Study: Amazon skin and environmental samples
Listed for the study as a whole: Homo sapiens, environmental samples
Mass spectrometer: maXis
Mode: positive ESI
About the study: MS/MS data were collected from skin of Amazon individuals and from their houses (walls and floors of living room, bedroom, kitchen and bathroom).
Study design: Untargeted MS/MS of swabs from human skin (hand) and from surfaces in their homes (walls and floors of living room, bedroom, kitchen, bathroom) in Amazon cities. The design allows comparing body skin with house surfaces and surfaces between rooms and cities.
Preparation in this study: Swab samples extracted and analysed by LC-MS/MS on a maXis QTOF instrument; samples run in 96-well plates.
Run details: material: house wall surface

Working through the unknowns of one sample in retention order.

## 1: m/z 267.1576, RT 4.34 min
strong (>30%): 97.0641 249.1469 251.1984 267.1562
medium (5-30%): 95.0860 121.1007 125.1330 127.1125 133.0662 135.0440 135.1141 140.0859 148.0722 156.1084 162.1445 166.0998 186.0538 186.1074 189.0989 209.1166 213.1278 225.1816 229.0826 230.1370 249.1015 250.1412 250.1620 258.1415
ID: Losses from the precursor: H2O to 249.1469, C5H8O4 to 135.1141. By mass alone: 127.1125 C8H15O+, 125.1330 C9H17+, 121.1007 C9H13+, 95.0860 C7H11+.

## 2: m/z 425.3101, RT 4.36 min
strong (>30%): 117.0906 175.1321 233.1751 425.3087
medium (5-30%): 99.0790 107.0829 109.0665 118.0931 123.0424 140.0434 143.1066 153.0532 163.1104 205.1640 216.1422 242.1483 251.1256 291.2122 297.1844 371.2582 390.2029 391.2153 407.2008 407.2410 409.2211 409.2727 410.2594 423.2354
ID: [M+H]+ of C21H44O8; best candidate, uncertain: PPG (7), CC(O)COC(C)COC(C)COC(C)COC(C)COC(C)COC(C)CO.

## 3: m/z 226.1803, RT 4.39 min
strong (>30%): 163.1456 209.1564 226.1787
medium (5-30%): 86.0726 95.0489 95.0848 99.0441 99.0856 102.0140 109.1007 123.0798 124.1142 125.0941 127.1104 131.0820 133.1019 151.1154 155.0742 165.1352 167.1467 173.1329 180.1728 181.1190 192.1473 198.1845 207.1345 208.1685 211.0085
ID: Ion formula C13H24NO2+; adduct and structure open.

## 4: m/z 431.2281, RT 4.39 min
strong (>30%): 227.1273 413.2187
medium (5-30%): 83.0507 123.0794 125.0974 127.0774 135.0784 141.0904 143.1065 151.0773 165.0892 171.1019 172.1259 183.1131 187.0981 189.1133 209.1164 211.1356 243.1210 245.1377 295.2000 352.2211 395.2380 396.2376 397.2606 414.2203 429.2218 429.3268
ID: Best ion formula, uncertain: C21H35O9+. A better scan would help confirm this.

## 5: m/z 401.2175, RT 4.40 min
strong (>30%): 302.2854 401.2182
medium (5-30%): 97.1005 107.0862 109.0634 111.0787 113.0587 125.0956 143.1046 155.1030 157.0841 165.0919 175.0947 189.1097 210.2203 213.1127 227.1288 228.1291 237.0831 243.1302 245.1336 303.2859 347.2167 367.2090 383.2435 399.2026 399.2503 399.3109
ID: Best ion formula, uncertain: C20H33O8+. A better scan would help confirm this. Much of the strong signal is not assigned to this ion.

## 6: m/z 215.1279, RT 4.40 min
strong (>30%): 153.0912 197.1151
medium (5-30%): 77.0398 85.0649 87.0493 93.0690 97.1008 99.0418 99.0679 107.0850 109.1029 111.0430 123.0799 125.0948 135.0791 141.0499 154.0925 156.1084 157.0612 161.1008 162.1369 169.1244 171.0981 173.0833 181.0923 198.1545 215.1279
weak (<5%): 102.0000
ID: C11H19O4+; most likely C11H18O4 as [M+H]+. No structure assigned.
Peaks: 215.1279 = precursor; 153.0912 = C9H13O2+ (loss of C2H6O2); 123.0799 = C8H11O+ (loss of C3H8O3); 111.0430 = C6H7O2+; 107.0850 = C8H11+; 97.1008 = C7H13+; 93.0690 = C7H9+; 85.0649 = C5H9O+

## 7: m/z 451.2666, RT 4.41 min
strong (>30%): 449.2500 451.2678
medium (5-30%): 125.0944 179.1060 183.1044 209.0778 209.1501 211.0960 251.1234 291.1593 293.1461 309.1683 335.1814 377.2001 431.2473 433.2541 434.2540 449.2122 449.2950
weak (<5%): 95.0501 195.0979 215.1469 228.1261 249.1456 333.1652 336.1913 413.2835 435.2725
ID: Formula candidates: C20H39N2O9+, score 0.10. Losses from the precursor: H2O to 433.2541. By mass alone: 95.0501 C6H7O+.

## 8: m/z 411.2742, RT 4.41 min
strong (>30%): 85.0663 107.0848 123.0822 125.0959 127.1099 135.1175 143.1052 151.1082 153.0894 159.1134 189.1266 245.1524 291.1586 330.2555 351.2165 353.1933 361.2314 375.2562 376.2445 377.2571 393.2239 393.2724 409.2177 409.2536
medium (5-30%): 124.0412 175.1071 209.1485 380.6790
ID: Best ion formula, uncertain: C23H39O6+. A better scan would help confirm this. Much of the strong signal is not assigned to this ion.

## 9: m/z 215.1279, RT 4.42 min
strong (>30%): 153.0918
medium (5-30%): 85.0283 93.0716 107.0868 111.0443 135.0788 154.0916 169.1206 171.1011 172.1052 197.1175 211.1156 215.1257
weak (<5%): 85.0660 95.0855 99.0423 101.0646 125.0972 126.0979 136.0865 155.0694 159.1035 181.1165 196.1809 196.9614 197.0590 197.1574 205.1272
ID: C11H19O4+; most likely C11H18O4 as [M+H]+. No structure assigned.
Peaks: 215.1257 = precursor; 197.1175 = C11H17O3+ (loss of H2O); 171.1011 = C9H15O3+ (loss of C2H4O); 155.0694 = C8H11O3+ (loss of C3H8O); 153.0918 = C9H13O2+ (loss of C2H6O2); 111.0443 = C6H7O2+; 95.0855 = C7H11+; 85.0283 = C4H5O2+

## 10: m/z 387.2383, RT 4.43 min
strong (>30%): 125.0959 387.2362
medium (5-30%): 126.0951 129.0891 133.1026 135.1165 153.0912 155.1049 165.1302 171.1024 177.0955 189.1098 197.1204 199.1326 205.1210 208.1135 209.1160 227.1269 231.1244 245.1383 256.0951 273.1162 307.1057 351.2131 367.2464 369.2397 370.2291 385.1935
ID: Best ion formula, uncertain: C20H35O7+.

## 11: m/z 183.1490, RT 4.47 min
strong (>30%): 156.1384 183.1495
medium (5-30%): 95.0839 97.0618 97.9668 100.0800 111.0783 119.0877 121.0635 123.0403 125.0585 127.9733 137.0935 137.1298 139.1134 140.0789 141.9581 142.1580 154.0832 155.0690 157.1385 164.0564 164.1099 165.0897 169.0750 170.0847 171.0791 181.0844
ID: Best ion formula, uncertain: C10H19N2O+. A better scan would help confirm this. Much of the strong signal is not assigned to this ion.

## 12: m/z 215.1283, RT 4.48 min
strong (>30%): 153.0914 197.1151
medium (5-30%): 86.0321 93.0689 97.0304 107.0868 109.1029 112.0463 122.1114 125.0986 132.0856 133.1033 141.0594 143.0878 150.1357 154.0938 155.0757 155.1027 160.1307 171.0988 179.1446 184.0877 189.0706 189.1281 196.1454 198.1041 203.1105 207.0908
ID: Best ion formula, uncertain: C11H19O4+. Much of the strong signal is not assigned to this ion.

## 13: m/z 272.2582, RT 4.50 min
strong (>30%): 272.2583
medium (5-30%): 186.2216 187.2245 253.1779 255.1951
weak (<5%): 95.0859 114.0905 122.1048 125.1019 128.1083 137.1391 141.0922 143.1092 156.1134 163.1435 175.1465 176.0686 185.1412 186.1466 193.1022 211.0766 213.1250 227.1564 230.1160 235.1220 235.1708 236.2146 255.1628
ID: Best ion formula, uncertain: C16H34NO2+.

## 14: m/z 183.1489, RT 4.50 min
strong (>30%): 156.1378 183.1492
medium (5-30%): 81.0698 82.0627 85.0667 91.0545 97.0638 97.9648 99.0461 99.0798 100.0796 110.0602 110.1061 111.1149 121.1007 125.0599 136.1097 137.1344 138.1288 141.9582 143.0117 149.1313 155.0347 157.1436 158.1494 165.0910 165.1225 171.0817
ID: Best ion formula, uncertain: C10H19N2O+.

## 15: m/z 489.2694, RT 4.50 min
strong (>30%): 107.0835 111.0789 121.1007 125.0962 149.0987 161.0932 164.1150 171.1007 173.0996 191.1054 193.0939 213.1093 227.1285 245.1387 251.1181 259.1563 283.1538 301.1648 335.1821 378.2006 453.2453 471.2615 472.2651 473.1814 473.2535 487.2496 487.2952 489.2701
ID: Best ion formula, uncertain: C24H41O10+. A better scan would help confirm this.

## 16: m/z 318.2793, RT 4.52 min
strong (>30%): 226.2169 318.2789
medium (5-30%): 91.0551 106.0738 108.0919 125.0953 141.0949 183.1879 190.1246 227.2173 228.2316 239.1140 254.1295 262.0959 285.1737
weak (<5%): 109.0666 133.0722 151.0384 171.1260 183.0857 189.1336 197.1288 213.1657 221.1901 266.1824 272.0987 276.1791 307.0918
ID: Best ion formula, uncertain: C21H36NO+.

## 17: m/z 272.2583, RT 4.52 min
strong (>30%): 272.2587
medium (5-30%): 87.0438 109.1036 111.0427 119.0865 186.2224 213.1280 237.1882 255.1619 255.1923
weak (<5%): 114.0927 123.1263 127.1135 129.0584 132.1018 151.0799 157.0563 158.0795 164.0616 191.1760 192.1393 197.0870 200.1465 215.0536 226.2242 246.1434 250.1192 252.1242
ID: Best ion formula, uncertain: C16H34NO2+.

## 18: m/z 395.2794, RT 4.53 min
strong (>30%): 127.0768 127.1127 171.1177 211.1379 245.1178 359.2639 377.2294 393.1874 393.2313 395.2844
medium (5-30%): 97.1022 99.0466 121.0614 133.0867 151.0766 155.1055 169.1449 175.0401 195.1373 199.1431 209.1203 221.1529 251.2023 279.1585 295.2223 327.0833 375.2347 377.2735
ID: Best ion formula, uncertain: C23H39O5+. Much of the strong signal is not assigned to this ion.

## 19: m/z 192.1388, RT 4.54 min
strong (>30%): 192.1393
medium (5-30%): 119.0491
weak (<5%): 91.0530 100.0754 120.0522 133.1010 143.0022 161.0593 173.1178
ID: Likely DEET, CCN(CC)C(=O)c1cccc(C)c1 (C12H17NO, [M+H]+). Likely class: Benzene and substituted derivatives.
Chance of each structure for C12H17NO [M+H]+: DEET, CCN(CC)C(=O)c1cccc(C)c1 0.87; other 0.13
Peaks: 192.1393 = precursor; 133.1010 = C10H13+ (loss of C2H5NO); 119.0491 = C8H7O+ (loss of C4H11N); 100.0754 = C5H10NO+ (loss of C7H8)
